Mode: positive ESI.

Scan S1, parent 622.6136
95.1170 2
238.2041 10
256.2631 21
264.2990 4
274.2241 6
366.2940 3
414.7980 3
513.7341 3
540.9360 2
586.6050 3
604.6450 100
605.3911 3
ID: Tentative composition C40H80NO3+. A better scan would help confirm this. Some main peaks are unassigned, so the spectrum may be mixed. Elutes at 1893 s.

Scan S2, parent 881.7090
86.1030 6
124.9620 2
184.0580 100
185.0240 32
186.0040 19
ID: Tentatively the lipid SM 44:1;O3 (C49H99N2O7P, [M+Na]+). This ion alone may not settle the call. Elutes at 1898 s.
Peak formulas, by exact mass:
184.0580 C6H11NNaO4+

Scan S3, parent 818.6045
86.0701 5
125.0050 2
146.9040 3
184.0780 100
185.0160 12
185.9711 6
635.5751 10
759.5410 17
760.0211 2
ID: Tentative composition C46H86NNaO7P+. This ion alone may not settle the call. Elutes at 1892 s.

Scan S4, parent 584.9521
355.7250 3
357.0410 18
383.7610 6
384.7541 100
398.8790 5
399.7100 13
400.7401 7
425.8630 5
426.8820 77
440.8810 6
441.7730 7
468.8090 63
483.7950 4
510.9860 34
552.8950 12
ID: Reads as inorganic or metal-containing ion. Elutes at 1891 s.

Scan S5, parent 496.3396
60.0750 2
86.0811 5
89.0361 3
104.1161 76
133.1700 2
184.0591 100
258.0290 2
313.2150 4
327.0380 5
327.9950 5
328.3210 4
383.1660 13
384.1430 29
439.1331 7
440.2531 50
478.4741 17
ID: Tentative composition C24H51NO7P+. Some main peaks are unassigned, so the spectrum may be mixed. Elutes at 1896 s.

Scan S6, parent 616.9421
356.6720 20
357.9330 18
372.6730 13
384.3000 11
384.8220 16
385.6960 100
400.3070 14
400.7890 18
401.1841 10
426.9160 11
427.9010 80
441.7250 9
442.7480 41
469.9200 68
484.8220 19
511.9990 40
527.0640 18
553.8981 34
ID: Reads as inorganic or metal-containing ion. Elutes at 1897 s.

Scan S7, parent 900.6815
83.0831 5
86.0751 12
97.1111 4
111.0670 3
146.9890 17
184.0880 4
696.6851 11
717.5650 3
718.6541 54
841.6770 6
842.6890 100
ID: Ion C52H96NNaO7P+, likely [M+Na]+ of C52H96NO7P; structure open. Class: Glycerophospholipids. A better scan would help confirm this. Elutes at 1898 s.
Peak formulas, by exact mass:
696.6851 C44H90NO4+
841.6770 C51H95NaO5P+ (loss of CHNO2)
842.6890 C51H96NaO5P+•

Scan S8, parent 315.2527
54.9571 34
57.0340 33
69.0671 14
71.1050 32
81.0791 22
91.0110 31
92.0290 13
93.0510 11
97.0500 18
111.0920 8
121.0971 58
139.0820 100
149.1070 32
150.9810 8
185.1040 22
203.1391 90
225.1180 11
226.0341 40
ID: Composition C18H35O4+; not identified further. A better scan would help confirm this. Some main peaks are unassigned, so the spectrum may be mixed. Elutes at 1896 s.

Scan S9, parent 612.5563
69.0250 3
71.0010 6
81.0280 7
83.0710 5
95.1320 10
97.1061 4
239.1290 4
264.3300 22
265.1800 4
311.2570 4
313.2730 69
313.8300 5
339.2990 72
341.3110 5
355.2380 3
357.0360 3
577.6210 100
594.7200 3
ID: Tentative composition C37H74NO5+. Elutes at 1896 s.

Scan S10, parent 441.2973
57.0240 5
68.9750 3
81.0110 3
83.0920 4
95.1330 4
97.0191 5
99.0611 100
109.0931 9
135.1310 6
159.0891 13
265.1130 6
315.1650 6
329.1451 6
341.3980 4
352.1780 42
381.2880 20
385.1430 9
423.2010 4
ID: Tentative composition C26H42NaO4+. A better scan would help confirm this. Some main peaks are unassigned, so the spectrum may be mixed. Elutes at 1892 s.

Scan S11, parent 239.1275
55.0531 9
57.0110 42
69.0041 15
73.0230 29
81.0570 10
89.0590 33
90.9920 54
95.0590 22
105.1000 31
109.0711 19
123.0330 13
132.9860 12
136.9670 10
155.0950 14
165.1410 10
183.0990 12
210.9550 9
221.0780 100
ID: Not annotated. Elutes at 1897 s.

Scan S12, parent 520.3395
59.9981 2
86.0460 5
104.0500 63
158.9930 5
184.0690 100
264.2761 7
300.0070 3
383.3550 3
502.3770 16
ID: Tentative composition C26H51NO7P+. Elutes at 1894 s.

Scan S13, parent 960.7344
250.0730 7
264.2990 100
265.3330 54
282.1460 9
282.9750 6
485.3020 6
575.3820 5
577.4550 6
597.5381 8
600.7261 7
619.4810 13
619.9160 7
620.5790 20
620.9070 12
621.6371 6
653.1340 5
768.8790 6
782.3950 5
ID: Composition C53H102NO13+; not identified further. A better scan would help confirm this. Some main peaks are unassigned, so the spectrum may be mixed. Elutes at 1891 s.

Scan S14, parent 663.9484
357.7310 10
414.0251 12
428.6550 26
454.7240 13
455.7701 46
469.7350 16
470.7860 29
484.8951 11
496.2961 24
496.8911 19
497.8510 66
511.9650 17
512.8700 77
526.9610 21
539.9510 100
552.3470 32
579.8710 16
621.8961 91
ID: Reads as inorganic or metal-containing ion. Elutes at 1891 s.

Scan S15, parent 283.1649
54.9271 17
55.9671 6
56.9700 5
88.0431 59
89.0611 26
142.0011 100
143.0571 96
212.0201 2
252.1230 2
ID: Tentative composition C14H23N2O4+. A better scan would help confirm this. Elutes at 1895 s.
Structure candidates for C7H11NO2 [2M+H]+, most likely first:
1-morpholin-4-ylprop-2-en-1-one, C=CC(=O)N1CCOCC1 24%
something else 76%
Peak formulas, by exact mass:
142.0011 C4H2N2O4+•

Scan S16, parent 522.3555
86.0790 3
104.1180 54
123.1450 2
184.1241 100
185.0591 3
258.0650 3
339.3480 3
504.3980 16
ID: Tentative composition C26H53NO7P+. Elutes at 1893 s.

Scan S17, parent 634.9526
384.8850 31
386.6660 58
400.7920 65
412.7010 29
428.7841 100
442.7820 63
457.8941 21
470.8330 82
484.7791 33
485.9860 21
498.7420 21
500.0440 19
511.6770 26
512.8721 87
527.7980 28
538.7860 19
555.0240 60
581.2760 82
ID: Reads as inorganic or metal-containing ion. Elutes at 1895 s.

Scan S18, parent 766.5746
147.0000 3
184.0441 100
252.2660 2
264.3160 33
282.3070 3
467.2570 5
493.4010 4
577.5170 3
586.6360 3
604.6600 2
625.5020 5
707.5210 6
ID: Tentative composition C44H81NO7P+. Elutes at 1896 s.

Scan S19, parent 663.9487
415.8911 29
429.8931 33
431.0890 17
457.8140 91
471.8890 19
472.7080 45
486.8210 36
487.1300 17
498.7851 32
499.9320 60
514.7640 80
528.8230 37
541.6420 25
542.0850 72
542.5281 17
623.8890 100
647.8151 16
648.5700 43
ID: Reads as inorganic or metal-containing ion. Elutes at 1893 s.

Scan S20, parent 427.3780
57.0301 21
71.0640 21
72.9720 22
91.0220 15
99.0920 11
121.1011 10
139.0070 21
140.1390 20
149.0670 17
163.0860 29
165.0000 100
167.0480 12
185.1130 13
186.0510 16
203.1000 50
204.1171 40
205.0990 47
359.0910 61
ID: Composition C26H51O4+; not identified further. A better scan would help confirm this. Some main peaks are unassigned, so the spectrum may be mixed. Elutes at 1896 s.

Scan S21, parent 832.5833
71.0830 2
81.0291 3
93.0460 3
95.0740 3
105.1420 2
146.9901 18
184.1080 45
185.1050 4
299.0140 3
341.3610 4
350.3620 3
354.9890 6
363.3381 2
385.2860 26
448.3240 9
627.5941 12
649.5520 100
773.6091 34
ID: Tentatively the lipid PC 38:4 (C46H84NO8P, [M+Na]+). This ion alone may not settle the call. Elutes at 1896 s.

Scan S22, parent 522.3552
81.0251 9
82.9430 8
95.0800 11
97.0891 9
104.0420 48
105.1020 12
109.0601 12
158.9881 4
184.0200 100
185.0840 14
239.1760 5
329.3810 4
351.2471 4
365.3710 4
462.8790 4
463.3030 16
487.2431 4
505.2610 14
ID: Composition C26H53NO7P+; not identified further. A better scan would help confirm this. Some main peaks are unassigned, so the spectrum may be mixed. Elutes at 1895 s.

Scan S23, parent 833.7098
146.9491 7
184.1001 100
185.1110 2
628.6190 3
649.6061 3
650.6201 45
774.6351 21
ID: Tentatively the lipid SM 42:0;O3 (C47H97N2O7P, [M+H]+). A better scan would help confirm this. Elutes at 1892 s.
Peak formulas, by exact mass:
650.6201 C45H80NO+
774.6351 C44H89NO7P+ (loss of C3H9N)

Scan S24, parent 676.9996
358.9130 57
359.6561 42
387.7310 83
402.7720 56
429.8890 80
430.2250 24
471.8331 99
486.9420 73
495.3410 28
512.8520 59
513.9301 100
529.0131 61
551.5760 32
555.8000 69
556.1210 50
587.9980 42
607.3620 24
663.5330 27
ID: Reads as inorganic or metal-containing ion. A better scan would help confirm this. Elutes at 1892 s.

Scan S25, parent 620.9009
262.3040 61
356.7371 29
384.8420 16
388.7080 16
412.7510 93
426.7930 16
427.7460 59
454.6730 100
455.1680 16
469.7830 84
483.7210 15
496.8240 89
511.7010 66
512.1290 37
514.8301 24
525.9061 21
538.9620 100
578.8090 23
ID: Reads as inorganic or metal-containing ion. Elutes at 1893 s.

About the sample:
Source: Homo sapiens
Mass spectrometer: Orbitrap Eclipse
Method: MS/MS in quadrupole linear ion trap
Material: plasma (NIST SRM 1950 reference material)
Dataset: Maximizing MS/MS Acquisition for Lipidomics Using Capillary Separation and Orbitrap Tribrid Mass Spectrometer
Keywords: lipidomics, nanoLC, tribrid instrument
